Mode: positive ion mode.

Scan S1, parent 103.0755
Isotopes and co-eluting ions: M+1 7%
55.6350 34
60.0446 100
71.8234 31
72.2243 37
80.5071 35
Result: Ion formula C5H11O2+; adduct and structure open. A better scan would help confirm this. Much of the strong signal is not assigned to this ion. tR 1277 s. Collision energy 35.

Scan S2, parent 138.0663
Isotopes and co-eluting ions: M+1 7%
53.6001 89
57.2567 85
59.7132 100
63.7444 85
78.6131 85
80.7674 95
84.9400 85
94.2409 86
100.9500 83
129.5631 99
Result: Ion formula C6H8N3O+; adduct and structure open. A better scan would help confirm this. Much of the strong signal is not assigned to this ion. tR 1286 s. Collision energy 35.

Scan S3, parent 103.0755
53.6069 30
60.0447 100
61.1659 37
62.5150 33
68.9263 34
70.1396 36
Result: Ion formula C5H11O2+; adduct and structure open. A better scan would help confirm this. Much of the strong signal is not assigned to this ion. tR 1281 s. Collision energy 35.

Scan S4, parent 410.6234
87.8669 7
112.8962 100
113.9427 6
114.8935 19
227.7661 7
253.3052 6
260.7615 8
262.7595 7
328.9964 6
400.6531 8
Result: Likely inorganic or metal-containing ion. A better scan would help confirm this. tR 1281 s. Collision energy 35.

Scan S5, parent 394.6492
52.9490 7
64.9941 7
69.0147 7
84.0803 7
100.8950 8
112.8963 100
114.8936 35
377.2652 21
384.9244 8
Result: Likely inorganic or metal-containing ion. A better scan would help confirm this. tR 1287 s. Collision energy 35.

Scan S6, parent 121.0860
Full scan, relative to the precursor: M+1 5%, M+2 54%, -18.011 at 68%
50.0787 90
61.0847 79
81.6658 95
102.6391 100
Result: Ion formula probably C5H13O3+. A better scan would help confirm this. Much of the strong signal is not assigned to this ion. tR 1285 s. Collision energy 35.

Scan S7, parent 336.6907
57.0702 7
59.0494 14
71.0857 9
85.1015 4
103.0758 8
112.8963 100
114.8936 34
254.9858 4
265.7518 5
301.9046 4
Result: Likely inorganic or metal-containing ion. tR 1284 s. Collision energy 35.

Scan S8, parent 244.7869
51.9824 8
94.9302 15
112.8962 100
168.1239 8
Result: Likely inorganic or metal-containing ion. A better scan would help confirm this. tR 1282 s. Collision energy 35.

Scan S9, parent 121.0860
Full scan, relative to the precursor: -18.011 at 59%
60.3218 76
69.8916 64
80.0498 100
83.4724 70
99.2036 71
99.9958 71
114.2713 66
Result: Ion formula probably C5H13O3+. Much of the strong signal is not assigned to this ion. tR 1274 s. Collision energy 35.

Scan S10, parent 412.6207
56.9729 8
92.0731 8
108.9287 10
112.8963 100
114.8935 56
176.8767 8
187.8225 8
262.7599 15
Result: Likely inorganic or metal-containing ion. A better scan would help confirm this. tR 1282 s. Collision energy 35.

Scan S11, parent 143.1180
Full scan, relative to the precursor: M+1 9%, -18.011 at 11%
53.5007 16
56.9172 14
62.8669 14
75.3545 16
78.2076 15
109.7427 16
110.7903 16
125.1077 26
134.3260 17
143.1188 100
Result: Ion formula C7H15N2O+; adduct and structure open. A better scan would help confirm this. tR 1280 s. Collision energy 35.

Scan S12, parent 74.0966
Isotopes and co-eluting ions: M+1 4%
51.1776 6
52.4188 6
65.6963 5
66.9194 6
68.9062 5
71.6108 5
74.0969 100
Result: Ion formula probably C4H12N+. A better scan would help confirm this. tR 1283 s. Collision energy 35.

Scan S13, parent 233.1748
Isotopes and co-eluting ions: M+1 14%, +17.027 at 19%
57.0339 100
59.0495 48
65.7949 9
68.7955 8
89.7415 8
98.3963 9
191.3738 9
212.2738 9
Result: Ion formula C12H25O4+; adduct and structure open. tR 1283 s. Collision energy 35.
Peak assignments: 57.0339: C3H5O+ | 59.0495: C3H7O+

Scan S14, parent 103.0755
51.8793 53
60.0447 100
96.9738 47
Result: Ion formula probably C5H11O2+. Much of the strong signal is not assigned to this ion. tR 1287 s. Collision energy 35.

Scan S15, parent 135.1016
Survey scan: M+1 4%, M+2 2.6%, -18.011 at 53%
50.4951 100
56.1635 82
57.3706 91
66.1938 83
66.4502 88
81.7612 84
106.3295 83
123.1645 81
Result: Ion formula C6H15O3+; adduct and structure open. A better scan would help confirm this. Much of the strong signal is not assigned to this ion. tR 1279 s. Collision energy 35.

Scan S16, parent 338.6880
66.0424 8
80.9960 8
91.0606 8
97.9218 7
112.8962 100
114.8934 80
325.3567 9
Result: Likely inorganic or metal-containing ion. tR 1274 s. Collision energy 35.

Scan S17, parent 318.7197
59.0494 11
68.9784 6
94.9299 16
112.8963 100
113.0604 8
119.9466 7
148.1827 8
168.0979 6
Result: Likely inorganic or metal-containing ion. The spectrum may be mixed. tR 1287 s. Collision energy 35.

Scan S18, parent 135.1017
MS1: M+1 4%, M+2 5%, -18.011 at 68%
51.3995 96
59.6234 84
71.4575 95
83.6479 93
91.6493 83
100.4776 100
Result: Ion formula C6H15O3+; adduct and structure open. A better scan would help confirm this. Much of the strong signal is not assigned to this ion. tR 1274 s. Collision energy 35.

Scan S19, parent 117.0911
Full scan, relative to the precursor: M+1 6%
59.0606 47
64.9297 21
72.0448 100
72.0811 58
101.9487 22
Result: Ion formula C6H13O2+; adduct and structure open. Much of the strong signal is not assigned to this ion. tR 1275 s. Collision energy 35.

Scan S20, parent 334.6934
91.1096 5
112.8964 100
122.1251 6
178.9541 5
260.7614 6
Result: Likely inorganic or metal-containing ion. tR 1281 s. Collision energy 35.

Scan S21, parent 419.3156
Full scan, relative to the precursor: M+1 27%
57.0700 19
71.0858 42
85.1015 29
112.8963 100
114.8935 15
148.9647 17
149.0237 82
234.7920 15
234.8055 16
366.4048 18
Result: Ion formula C26H43O4+; adduct and structure open. A better scan would help confirm this. Much of the strong signal is not assigned to this ion. tR 1276 s. Collision energy 35.

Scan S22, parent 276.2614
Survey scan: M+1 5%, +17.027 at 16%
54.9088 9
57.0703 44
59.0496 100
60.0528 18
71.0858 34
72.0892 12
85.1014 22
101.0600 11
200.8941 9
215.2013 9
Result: Ion C16H35O3+, likely [M+H]+ of C16H34O3; structure open. The selected precursor is its M+1 isotope peak. tR 1288 s. Collision energy 35.

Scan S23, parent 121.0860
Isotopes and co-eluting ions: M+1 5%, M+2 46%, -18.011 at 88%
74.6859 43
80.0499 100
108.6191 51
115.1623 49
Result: Ion formula C5H13O3+; adduct and structure open. A better scan would help confirm this. Much of the strong signal is not assigned to this ion. tR 1280 s. Collision energy 35.

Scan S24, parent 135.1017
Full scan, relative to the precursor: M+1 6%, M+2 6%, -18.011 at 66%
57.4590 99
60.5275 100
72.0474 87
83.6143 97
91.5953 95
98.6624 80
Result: Ion formula probably C6H15O3+. Another ion of the same compound would help confirm this. Much of the strong signal is not assigned to this ion. tR 1284 s. Collision energy 35.

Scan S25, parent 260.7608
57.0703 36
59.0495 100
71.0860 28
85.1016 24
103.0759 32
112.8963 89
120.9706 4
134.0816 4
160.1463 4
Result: Not annotated. The spectrum may be mixed. tR 1279 s. Collision energy 35.

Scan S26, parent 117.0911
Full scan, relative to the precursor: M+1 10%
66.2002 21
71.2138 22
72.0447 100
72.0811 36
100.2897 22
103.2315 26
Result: Ion formula probably C6H13O2+. May be an in-source fragment. Much of the strong signal is not assigned to this ion. tR 1285 s. Collision energy 35.

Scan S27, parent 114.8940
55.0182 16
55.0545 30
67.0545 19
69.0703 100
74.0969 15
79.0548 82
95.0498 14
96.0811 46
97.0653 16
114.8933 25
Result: Unassigned. tR 1276 s. Collision energy 35.

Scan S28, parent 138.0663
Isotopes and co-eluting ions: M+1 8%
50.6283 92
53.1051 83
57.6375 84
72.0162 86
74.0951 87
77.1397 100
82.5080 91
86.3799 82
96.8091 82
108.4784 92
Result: Ion formula C6H8N3O+; adduct and structure open. A better scan would help confirm this. Much of the strong signal is not assigned to this ion. tR 1281 s. Collision energy 35.

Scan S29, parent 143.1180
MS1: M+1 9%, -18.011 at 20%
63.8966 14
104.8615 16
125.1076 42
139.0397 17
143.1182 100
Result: Ion formula C7H15N2O+; adduct and structure open. tR 1275 s. Collision energy 35.

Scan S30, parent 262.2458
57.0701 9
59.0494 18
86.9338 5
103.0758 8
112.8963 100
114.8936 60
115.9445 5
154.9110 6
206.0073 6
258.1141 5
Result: Ion formula C15H33O3+; adduct and structure open. The selected precursor is its M+1 isotope peak. The spectrum may be mixed. tR 1274 s. Collision energy 35.

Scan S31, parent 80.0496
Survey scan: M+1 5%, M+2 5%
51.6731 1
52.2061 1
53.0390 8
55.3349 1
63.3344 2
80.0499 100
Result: Ion formula C5H6N+; adduct and structure open. A better scan would help confirm this. tR 1278 s. Collision energy 35.
Peak assignments: 53.0390: C4H5+ (HCN lost) | 80.0499: C5H6N+ precursor

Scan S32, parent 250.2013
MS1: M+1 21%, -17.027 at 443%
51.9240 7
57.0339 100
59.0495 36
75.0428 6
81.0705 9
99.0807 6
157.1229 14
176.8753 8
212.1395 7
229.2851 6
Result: Ion formula probably C12H28NO4+. tR 1286 s. Collision energy 35.
Possible structures for C12H24O4 [M+NH4]+ (probability): 0.31 C=CCOCC(C)OCC(C)OCC(C)O | 0.05 2-[2-(2-prop-2-enoxypropoxy)propoxy]propan-1-ol, C=CCOC(C)COC(C)COC(C)CO | 0.64 not listed
Peak assignments: 57.0339: C3H5O+ | 59.0495: C3H7O+ | 81.0705: C6H9+ | 99.0807: C6H11O+ | 157.1229: C9H17O2+ (C3H11NO2 lost)

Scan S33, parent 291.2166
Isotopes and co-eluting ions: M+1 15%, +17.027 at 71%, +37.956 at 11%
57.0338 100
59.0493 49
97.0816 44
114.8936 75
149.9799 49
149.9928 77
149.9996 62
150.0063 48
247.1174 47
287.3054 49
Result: Ion formula probably C15H31O5+. Much of the strong signal is not assigned to this ion. tR 1287 s. Collision energy 35.

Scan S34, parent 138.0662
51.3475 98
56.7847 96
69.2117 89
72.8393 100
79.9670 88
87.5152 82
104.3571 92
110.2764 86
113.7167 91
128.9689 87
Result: Ion formula C6H8N3O+; adduct and structure open. A better scan would help confirm this. Much of the strong signal is not assigned to this ion. tR 1276 s. Collision energy 35.

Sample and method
Organism or sample type: Vibrio cholerae
Acquired on: Thermo Fusion Orbitrap
Study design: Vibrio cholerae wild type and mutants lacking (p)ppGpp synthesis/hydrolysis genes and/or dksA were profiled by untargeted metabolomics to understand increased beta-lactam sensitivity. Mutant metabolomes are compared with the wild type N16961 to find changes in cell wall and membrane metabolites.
Method: hilic pos
Material: bacterial cells
Strain: N16961 background
Sample: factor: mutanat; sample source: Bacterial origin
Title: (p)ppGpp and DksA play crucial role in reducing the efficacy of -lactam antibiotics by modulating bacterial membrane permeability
